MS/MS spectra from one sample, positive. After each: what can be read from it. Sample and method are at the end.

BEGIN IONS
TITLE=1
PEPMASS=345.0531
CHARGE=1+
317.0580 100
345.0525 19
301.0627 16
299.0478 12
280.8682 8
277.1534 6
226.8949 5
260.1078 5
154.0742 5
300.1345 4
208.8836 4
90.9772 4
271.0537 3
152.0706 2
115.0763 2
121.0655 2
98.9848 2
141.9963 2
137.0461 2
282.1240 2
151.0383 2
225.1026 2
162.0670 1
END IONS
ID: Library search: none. Formula candidates: C16H13N2O5S+ (56% of fragment height). Mass differences fit CO to 317.0580, CO2 to 301.0627, CH2O2 to 299.0478. It comes off at 217 s.

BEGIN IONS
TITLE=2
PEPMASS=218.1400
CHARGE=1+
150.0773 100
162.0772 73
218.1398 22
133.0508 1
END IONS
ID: Tentatively 9-methyl-N-(3-methylbut-2-enyl)purin-6-amine, CC(C)=CCNc1ncnc2c1ncn2C (C11H15N5, [M+H]+). Estimated probability 0.51. It comes off at 207 s.
Peak assignments: 218.1398: C11H16N5+ precursor; 162.0772: C7H8N5+ (C4H8 lost); 150.0773: C6H8N5+ (C5H8 lost)
Structure candidates for C11H15N5 [M+H]+, most likely first: 9-methyl-N-(3-methylbut-2-enyl)purin-6-amine, CC(C)=CCNc1ncnc2c1ncn2C: 51%; CC(C)=CCNc1ncnc2c1cnn2C: 7%; 7-methyl-N-(3-methylbut-2-enyl)purin-6-amine, CC(C)=CCNc1ncnc2ncn(C)c12: 7%; none of these: 35%

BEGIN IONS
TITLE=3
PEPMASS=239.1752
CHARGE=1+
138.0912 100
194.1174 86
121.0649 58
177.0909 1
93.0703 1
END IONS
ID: Likely formula C13H19NO2 ([M+NH4]+, ion C13H23N2O2+). Class: Phenols. Estimated probability 0.87. It comes off at 215 s.
Peak assignments: 194.1174: C11H16NO2+ (C2H7N lost); 138.0912: C8H12NO+ (C5H11NO lost); 121.0649: C8H9O+ (C5H14N2O lost)
Structure candidates for C13H19NO2 [M+NH4]+, most likely first: CCC(C)C(=O)NCCc1ccc(O)cc1: 13%; C5:0 Tyramine, CCCCC(=O)NCCc1ccc(O)cc1: 8%; N-[2-(4-hydroxyphenyl)ethyl]-3-methylbutanamide, CC(C)CC(=O)NCCc1ccc(O)cc1: 6%; none of these: 73%

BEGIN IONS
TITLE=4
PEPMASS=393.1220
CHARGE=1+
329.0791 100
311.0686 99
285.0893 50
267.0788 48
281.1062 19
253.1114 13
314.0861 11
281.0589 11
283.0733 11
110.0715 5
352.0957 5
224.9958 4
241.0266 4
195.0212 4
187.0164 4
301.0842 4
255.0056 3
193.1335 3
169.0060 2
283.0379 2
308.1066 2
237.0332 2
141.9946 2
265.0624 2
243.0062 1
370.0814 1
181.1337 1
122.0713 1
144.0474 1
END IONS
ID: Likely iron adduct ion: FeC18H27NO5+. Estimated probability 0.68. It comes off at 214 s.

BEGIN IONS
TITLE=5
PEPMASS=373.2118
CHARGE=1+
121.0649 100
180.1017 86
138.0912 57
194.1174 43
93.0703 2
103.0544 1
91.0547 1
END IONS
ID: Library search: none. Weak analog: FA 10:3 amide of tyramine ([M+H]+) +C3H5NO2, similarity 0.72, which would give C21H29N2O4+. Formula candidates: C21H29N2O4+ (100% of fragment height). Top candidate: [M+H]+ of C21H28N2O4. Assuming C21H29N2O4+: fragment formulas: 194.1174 C11H16NO2+, 180.1017 C10H14NO2+, 138.0912 C8H12NO+, 121.0649 C8H9O+. It comes off at 207 s.

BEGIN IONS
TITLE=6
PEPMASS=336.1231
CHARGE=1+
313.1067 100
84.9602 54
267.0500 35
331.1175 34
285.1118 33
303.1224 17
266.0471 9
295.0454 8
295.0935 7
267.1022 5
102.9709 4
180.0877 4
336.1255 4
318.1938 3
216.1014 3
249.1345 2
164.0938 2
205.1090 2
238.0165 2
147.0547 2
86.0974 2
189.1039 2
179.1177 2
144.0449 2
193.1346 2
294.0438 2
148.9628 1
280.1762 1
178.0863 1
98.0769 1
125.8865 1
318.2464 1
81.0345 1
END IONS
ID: Likely calcium adduct ion: CaC14H22N3O4+. Estimated probability 0.66. It comes off at 208 s.

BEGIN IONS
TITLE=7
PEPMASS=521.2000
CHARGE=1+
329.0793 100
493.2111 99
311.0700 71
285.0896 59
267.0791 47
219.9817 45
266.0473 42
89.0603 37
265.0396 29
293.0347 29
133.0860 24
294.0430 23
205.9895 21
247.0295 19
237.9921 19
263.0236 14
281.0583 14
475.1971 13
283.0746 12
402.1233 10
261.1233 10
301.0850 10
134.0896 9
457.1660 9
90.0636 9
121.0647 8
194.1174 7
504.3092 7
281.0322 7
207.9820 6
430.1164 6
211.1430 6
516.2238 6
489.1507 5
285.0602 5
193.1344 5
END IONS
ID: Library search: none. No formula scored well. Fragments with one fitting formula: 133.0860 C6H13O3+, 89.0603 C4H9O2+. It comes off at 205 s.

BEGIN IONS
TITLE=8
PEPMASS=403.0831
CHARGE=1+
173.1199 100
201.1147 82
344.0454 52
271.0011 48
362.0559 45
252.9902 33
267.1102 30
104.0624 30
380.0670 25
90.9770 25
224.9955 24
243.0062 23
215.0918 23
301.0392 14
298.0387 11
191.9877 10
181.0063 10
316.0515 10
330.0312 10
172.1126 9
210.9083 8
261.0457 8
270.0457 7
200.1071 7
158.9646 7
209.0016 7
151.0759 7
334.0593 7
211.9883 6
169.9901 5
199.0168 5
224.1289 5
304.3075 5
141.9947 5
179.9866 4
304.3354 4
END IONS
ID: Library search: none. Formula candidates: C14H20N4O6PS+ (95% of fragment height). Fragments with one fitting formula: 172.1126 C12H14N+. It comes off at 217 s.

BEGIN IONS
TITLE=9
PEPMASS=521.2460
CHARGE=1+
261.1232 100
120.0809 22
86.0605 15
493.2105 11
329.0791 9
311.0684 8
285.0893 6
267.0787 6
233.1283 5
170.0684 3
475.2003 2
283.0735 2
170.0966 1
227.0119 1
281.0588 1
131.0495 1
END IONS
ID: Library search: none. No formula scored well. Fragments with one fitting formula: 120.0809 C8H10N+, 86.0605 C4H8NO+. It comes off at 201 s.

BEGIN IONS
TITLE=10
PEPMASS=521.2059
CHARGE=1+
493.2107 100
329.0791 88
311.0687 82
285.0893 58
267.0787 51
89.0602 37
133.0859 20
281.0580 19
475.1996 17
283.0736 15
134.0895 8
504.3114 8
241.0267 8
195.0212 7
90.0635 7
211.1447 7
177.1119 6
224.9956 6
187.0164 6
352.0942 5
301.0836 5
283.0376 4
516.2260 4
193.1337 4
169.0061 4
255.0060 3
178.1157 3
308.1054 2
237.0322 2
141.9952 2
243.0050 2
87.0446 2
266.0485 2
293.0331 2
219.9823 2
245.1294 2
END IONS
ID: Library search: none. No formula scored well. Mass differences fit CO to 493.2107, CH2O2 to 475.1996. Fragments with one fitting formula: 89.0602 C4H9O2+. It comes off at 212 s.

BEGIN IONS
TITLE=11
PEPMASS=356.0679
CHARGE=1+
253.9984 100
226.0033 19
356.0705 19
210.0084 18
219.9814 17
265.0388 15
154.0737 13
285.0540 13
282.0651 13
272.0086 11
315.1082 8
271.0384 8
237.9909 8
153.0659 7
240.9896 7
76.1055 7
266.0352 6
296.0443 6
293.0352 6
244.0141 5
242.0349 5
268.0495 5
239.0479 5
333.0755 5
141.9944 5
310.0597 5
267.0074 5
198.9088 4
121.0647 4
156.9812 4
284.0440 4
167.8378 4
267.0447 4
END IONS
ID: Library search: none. Formula candidates: C10H19N3O7PS+ (85% of fragment height). Fragments with one fitting formula: 153.0659 C7H9N2O2+. It comes off at 207 s.

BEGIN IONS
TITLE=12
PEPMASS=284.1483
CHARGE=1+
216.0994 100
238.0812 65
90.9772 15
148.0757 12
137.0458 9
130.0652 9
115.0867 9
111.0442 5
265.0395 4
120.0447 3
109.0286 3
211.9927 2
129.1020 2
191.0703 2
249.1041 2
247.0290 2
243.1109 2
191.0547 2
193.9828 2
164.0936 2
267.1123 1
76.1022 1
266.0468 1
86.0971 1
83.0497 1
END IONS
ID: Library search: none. No formula scored well. Fragments with one fitting formula: 130.0652 C9H8N+, 115.0867 C5H11N2O+, 111.0442 C6H7O2+. It comes off at 219 s.

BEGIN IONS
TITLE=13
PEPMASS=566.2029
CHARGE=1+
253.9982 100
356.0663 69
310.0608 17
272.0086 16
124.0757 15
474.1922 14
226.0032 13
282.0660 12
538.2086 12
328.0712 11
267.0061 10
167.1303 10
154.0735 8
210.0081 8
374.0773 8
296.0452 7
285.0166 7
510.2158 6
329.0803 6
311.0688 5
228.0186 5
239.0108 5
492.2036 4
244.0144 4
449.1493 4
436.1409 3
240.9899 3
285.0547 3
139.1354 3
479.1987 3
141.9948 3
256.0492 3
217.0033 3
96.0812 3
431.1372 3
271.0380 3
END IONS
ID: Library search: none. No formula scored well. Mass differences fit CO to 538.2086. Fragments with one fitting formula: 124.0757 C7H10NO+. It comes off at 209 s.

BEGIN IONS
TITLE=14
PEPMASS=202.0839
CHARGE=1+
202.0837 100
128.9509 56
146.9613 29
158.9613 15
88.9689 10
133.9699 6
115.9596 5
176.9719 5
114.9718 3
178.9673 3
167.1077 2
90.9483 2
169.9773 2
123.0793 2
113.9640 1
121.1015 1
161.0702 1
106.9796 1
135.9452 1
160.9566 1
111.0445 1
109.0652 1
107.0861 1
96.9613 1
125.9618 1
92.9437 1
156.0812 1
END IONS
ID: Likely inorganic or metal-containing ion. Estimated probability 0.80. It comes off at 214 s.

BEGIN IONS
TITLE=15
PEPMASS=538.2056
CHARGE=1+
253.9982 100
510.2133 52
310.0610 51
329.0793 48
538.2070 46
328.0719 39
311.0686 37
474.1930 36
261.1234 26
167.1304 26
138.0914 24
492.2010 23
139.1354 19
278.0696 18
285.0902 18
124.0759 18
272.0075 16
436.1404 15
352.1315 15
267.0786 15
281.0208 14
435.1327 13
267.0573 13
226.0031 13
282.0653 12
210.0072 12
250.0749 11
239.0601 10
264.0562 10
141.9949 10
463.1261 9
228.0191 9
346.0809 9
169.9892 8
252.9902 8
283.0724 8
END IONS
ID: Likely formula C27H33NO9 ([M+Na]+, ion C27H33NNaO9+). Another ion of the same compound would help confirm this. Estimated probability 0.76. It comes off at 202 s.
Peak assignments: 538.2070: C27H33NNaO9+ precursor; 492.2010: C26H31NNaO7+ (CH2O2 lost); 436.1404: C24H22NO7+ (C3H11NaO2 lost); 352.1315: C24H18NO2+ (C3H15NaO7 lost); 329.0793: C19H14NaO4+; 283.0724: C18H12NaO2+; 267.0786: C18H12NaO+; 138.0914: C8H12NO+; 124.0759: C7H10NO+

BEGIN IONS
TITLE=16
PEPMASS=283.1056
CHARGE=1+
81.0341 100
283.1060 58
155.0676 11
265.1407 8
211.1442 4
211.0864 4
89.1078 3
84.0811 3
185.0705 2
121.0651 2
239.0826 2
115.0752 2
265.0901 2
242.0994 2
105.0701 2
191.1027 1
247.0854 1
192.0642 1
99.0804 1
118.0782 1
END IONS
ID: Tentatively cyclo(-L-Phe-D-6-Hyp), O=C1C(Cc2ccccc2)N=C(O)C2(O)CCCN12 or a related isomer (C14H16N2O3, [M+Na]+). Class: Carboxylic acids and derivatives. Another ion of the same compound would help confirm this. Estimated probability 0.68. It comes off at 202 s.
Peak assignments: 283.1060: C14H16N2NaO3+ precursor; 155.0676: C6H12NaO3+ (C8H4N2 lost); 81.0341: C5H5O+

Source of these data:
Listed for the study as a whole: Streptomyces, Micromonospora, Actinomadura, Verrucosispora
Mass spectrometer: Q Exactive
Sample: medium: medium A1; method: Q Exactive, C18, positive mode; material: bacterial culture crude extract; time: 7 days; extract: ethyl acetate; strain: PTE-029
Project: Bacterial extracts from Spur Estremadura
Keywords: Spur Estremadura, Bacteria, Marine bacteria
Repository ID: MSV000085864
